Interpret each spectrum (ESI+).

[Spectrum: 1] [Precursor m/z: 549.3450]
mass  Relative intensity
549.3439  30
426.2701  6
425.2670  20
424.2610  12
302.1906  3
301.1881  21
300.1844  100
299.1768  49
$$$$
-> C32H45N4O4+; most likely C32H44N4O4 as [M+H]+. No structure assigned. Likely class: Tetrapyrroles and derivatives. A better scan would help confirm this. (p = 0.89). Eluted at 4.6 min.
Peak assignments: 299.1768: C18H23N2O2+; 424.2610: C25H34N3O3+; 549.3439: C32H45N4O4+ precursor

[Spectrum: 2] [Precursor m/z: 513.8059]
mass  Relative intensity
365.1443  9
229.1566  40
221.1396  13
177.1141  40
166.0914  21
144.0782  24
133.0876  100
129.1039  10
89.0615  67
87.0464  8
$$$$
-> Small ions: 89.0615 C4H9O2+. Commonly read as 89.0615 (polyethylene glycol unit), though other structures fit. Eluted at 4.0 min.

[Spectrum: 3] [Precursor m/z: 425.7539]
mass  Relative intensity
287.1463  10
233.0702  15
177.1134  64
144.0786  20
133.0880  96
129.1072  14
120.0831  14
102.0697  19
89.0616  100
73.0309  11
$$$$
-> Small ions: 89.0616 C4H9O2+. Commonly read as 89.0616 (polyethylene glycol unit), though other structures fit. Eluted at 3.8 min.

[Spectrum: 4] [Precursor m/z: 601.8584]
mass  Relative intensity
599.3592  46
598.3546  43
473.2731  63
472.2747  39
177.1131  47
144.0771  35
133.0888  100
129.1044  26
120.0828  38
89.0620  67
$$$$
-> Small ions: 129.1044 C6H13N2O+, 89.0620 C4H9O2+. Commonly read as 89.0620 (polyethylene glycol unit), though other structures fit. Eluted at 4.1 min.

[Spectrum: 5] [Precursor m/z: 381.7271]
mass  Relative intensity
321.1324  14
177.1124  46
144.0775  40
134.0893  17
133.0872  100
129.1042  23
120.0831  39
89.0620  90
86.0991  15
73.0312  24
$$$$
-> Not annotated. Eluted at 3.6 min.

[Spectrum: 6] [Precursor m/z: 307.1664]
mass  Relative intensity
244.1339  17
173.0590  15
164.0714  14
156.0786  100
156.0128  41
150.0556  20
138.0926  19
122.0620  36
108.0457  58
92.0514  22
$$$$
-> C16H23N2O4+; most likely C16H22N2O4 as [M+H]+. No structure assigned. A better scan would help confirm this. (p = 0.84). Eluted at 3.8 min.
Peak assignments: 92.0514: C6H6N+; 108.0457: C6H6NO+; 122.0620: C7H8NO+; 138.0926: C8H12NO+; 150.0556: C8H8NO2+; 164.0714: C9H10NO2+; 244.1339: C15H18NO2+

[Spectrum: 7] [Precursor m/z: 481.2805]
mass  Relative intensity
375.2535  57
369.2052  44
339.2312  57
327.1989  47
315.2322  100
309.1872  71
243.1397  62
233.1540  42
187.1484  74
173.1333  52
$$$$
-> Best ion formula, uncertain: C26H41O8+. (p = 0.76). Eluted at 4.1 min.
Peak assignments: 173.1333: C13H17+; 187.1484: C14H19+; 233.1540: C15H21O2+; 243.1397: C16H19O2+; 315.2322: C21H31O2+; 339.2312: C23H31O2+; 369.2052: C23H29O4+; 375.2535: C23H35O4+

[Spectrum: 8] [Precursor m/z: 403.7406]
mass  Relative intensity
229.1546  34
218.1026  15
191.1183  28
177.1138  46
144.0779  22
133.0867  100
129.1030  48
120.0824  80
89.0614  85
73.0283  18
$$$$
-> Small ions: 120.0824 C8H10N+, 89.0614 C4H9O2+, 73.0283 C3H5O2+. Commonly read as 120.0824 (phenylalanine immonium), 89.0614 (polyethylene glycol unit), though other structures fit. Eluted at 3.7 min.

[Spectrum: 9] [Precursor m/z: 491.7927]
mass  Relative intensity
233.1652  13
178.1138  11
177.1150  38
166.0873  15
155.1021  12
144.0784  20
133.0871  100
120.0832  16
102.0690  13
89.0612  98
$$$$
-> Small ions: 89.0612 C4H9O2+. Commonly read as 89.0612 (polyethylene glycol unit), though other structures fit. Eluted at 3.9 min.

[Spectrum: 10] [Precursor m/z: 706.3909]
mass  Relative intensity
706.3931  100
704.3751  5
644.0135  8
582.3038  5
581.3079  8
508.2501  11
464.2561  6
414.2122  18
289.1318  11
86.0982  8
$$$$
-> Tentative formulas, best first: C41H57NO7P+ 0.13. Small ions: 86.0982 C5H12N+. Commonly read as 86.0982 (leucine or isoleucine immonium), though other structures fit. Eluted at 4.5 min.

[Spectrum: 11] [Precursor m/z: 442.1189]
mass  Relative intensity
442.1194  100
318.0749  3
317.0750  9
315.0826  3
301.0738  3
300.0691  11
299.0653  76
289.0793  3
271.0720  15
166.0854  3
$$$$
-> [M+Na]+ of C20H19F2N3O5, probably Dolutegravir, CC1CCOC2Cn3cc(C(=O)NCc4ccc(F)cc4F)c(=O)c(O)c3C(=O)N12. Likely class: Pyridines and derivatives. (p = 0.87). Eluted at 4.7 min.
Structure candidates for C20H19F2N3O5 [M+Na]+, most likely first: Dolutegravir, CC1CCOC2Cn3cc(C(=O)NCc4ccc(F)cc4F)c(=O)c(O)c3C(=O)N12: 87%; none of these: 13%

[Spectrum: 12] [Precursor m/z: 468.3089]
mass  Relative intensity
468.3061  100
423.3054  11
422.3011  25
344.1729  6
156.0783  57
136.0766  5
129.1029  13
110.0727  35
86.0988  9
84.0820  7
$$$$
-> C24H42N3O6+; most likely C24H41N3O6 as [M+H]+. No structure assigned. (p = 0.90). Eluted at 4.0 min.
Peak assignments: 84.0820: C5H10N+; 110.0727: C5H8N3+; 129.1029: C6H13N2O+; 136.0766: C8H10NO+; 156.0783: C6H10N3O2+; 422.3011: C23H40N3O4+; 468.3061: C24H42N3O6+ precursor

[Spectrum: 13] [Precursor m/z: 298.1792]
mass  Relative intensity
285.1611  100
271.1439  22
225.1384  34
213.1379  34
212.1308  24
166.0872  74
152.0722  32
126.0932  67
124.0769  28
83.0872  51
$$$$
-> Small ions: 83.0872 C6H11+. Eluted at 4.2 min.

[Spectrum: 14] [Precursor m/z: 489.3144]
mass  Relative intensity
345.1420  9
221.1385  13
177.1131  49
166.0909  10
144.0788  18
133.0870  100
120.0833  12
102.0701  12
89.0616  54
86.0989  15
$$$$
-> Small ions: 89.0616 C4H9O2+. Commonly read as 89.0616 (polyethylene glycol unit), though other structures fit. Eluted at 3.9 min.

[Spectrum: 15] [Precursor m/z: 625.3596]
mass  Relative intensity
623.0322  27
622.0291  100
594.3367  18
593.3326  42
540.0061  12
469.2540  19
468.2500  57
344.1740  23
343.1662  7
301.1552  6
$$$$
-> C34H49N4O7+; most likely C34H48N4O7 as [M+H]+. No structure assigned. Eluted at 4.1 min.

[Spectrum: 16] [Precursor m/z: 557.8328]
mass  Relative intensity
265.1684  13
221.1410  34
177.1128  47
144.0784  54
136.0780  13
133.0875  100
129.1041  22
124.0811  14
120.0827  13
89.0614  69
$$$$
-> Small ions: 89.0614 C4H9O2+. Commonly read as 89.0614 (polyethylene glycol unit), though other structures fit. Eluted at 4.0 min.

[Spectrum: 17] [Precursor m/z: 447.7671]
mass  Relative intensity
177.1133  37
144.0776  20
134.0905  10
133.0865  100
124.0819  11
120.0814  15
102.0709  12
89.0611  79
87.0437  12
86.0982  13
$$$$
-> Small ions: 89.0611 C4H9O2+, 87.0437 C4H7O2+, 86.0982 C5H12N+. Commonly read as 89.0611 (polyethylene glycol unit), though other structures fit. Eluted at 3.8 min.

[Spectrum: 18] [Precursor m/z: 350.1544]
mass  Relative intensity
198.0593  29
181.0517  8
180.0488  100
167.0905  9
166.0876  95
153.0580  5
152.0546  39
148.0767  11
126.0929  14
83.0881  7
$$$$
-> Tentative formulas, best first: C17H24N3O3S+ 0.42. Eluted at 4.4 min.

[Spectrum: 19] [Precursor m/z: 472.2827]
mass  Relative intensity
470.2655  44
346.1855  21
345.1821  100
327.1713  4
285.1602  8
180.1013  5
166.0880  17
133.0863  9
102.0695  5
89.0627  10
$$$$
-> Best ion formula, uncertain: C21H38N5O7+. The call may need more than this one scan. (p = 0.68). Eluted at 3.9 min.
Peak assignments: 133.0863: C6H13O3+; 166.0880: C9H12NO2+; 285.1602: C12H21N4O4+

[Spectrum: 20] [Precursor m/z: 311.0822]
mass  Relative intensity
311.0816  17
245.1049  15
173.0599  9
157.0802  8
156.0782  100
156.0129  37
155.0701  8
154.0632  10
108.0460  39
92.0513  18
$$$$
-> [M+H]+ of C12H14N4O4S, probably Sulfadimethoxine, COc1cc(NS(=O)(=O)c2ccc(N)cc2)nc(OC)n1. (p = 0.79). Eluted at 3.8 min.
Peak assignments: 92.0513: C6H6N+ (piece *c1ccc(N)cc1); 108.0460: C6H6NO+; 154.0632: C6H8N3O2+ (piece *Nc1cc(OC)nc(OC)n1); 156.0129: C6H6NO2S+ (piece *S(=O)(=O)c1ccc(N)cc1); 156.0782: C6H10N3O2+ (piece *Nc1cc(OC)nc(OC)n1); 245.1049: C12H13N4O2+; 311.0816: C12H15N4O4S+ precursor
Structure candidates for C12H14N4O4S [M+H]+, most likely first: Sulfadimethoxine, COc1cc(NS(=O)(=O)c2ccc(N)cc2)nc(OC)n1: 79%; sulphamoprine, COc1cc(OC)nc(NS(=O)(=O)c2ccc(N)cc2)n1: 9%; Sulfadoxine, COc1ncnc(NS(=O)(=O)c2ccc(N)cc2)c1OC: 5%; none of these: 7%

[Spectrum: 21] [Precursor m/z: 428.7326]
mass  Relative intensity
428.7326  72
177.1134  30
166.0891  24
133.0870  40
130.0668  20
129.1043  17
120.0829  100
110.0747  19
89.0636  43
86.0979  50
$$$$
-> Small ions: 130.0668 C9H8N+, 86.0979 C5H12N+. Commonly read as 130.0668 (indole methylene), 86.0979 (leucine or isoleucine immonium), though other structures fit. Eluted at 3.8 min.

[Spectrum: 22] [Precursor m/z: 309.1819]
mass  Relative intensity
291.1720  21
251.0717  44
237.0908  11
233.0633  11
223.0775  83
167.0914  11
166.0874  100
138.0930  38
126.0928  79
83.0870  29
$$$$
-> Losses from the precursor: H2O to 291.1720. Small ions: 83.0870 C6H11+. Eluted at 3.6 min.

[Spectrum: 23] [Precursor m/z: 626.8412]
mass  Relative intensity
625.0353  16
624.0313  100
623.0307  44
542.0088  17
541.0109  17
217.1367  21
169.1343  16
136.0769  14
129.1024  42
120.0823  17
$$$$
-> Small ions: 120.0823 C8H10N+. Commonly read as 120.0823 (phenylalanine immonium), though other structures fit. Eluted at 3.5 min.

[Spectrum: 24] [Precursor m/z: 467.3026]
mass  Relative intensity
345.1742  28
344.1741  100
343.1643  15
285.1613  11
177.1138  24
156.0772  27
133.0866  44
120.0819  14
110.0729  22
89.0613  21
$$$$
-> C27H39N4O3+; most likely C27H38N4O3 as [M+H]+. No structure assigned. Likely class: Carboxylic acids and derivatives. A better scan would help confirm this. (p = 0.73). Eluted at 3.9 min.
Peak assignments: 110.0729: C5H8N3+; 120.0819: C8H10N+; 156.0772: C6H10N3O2+; 285.1613: C17H21N2O2+
Structure candidates for C27H38N4O3 [M+H]+, most likely first: CC(C)C(C(=O)NC(Cc1ccccc1)CC(O)C(N)Cc1ccccc1)N1CCCNC1=O: 40%; none of these: 60%

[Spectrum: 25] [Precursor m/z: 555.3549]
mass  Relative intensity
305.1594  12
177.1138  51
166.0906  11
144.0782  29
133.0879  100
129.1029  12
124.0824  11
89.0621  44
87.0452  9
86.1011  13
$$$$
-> Small ions: 87.0452 C4H7O2+. Eluted at 4.0 min.

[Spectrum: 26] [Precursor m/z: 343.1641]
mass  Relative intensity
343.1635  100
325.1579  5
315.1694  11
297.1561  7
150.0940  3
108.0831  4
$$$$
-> C17H24N2NaO4+; most likely C17H24N2O4 as [M+Na]+. No structure assigned. This ion alone may not settle the call. (p = 0.86). Eluted at 3.9 min.
Peak assignments: 108.0831: C7H10N+; 150.0940: C9H12NO+; 315.1694: C16H24N2NaO3+; 325.1579: C17H22N2NaO3+; 343.1635: C17H24N2NaO4+ precursor

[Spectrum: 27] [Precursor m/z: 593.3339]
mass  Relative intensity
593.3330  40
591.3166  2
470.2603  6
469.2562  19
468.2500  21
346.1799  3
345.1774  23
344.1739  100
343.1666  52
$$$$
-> C33H45N4O6+; most likely C33H44N4O6 as [M+H]+. No structure assigned. Likely class: Tetrapyrroles and derivatives. (p = 0.73). Eluted at 4.1 min.
Peak assignments: 468.2500: C26H34N3O5+; 469.2562: C30H33N2O3+; 593.3330: C33H45N4O6+ precursor
Structure candidates for C33H44N4O6 [M+H]+, most likely first: CCC1=C(C)C(Cc2[nH]c(C=C3N=C(CC4NC(=O)C(C)C4CC)C(C)=C3CCC(=O)O)c(CCC(=O)O)c2C)NC1=O (in silico): 16%; none of these: 84%

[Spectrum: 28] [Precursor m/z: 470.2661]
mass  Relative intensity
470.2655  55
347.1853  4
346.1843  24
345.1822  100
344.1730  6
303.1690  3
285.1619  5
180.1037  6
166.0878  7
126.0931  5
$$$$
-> Tentative formulas, best first: C26H36N3O5+ 0.24. Eluted at 4.0 min.

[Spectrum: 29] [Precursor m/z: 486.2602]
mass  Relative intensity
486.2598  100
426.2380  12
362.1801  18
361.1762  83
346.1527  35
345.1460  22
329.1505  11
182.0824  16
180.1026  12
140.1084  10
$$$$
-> C26H36N3O6+; most likely C26H35N3O6 as [M+H]+. No structure assigned. (p = 0.76). Eluted at 4.7 min.
Peak assignments: 140.1084: C8H14NO+; 180.1026: C10H14NO2+; 182.0824: C9H12NO3+; 329.1505: C18H21N2O4+; 345.1460: C18H21N2O5+; 361.1762: C19H25N2O5+; 426.2380: C24H32N3O4+; 486.2598: C26H36N3O6+ precursor

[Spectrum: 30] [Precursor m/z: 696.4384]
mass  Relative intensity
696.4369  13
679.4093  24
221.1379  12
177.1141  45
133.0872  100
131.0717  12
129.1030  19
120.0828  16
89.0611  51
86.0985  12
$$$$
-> [M+NH4]+ of C30H62O16, probably HO-PEG15-OH, OCCOCCOCCOCCOCCOCCOCCOCCOCCOCCOCCOCCOCCOCCOCCO. Likely class: Organooxygen compounds. (p = 0.85). Eluted at 3.6 min.
Peak assignments: 89.0611: C4H9O2+ (piece *CCOCCO); 131.0717: C6H11O3+; 133.0872: C6H13O3+ (piece *CCOCCOCCO); 177.1141: C8H17O4+ (piece *CCOCCOCCOCCO); 221.1379: C10H21O5+ (piece *CCOCCOCCOCCOCCO); 696.4369: C30H66NO16+ precursor
Structure candidates for C30H62O16 [M+NH4]+, most likely first: HO-PEG15-OH, OCCOCCOCCOCCOCCOCCOCCOCCOCCOCCOCCOCCOCCOCCOCCO: 85%; none of these: 15%

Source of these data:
Source: Homo sapiens
MS platform: maXis
Study design: Fecal samples from people with HIV who use opioids and methamphetamine were profiled by untargeted metabolomics. Each sample was run with and without a buffer, alongside blanks and standard mixes. The design mainly compares the two preparations.
Preparation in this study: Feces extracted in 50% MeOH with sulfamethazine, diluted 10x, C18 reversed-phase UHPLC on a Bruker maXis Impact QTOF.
Sample: treatment: with buffer; material: feces; method: C18 RP-UHPLC, Bruker maXis Impact; clinical group: HIV infection with opioid and methamphetamine addiction; extract: 50% methanol
Study: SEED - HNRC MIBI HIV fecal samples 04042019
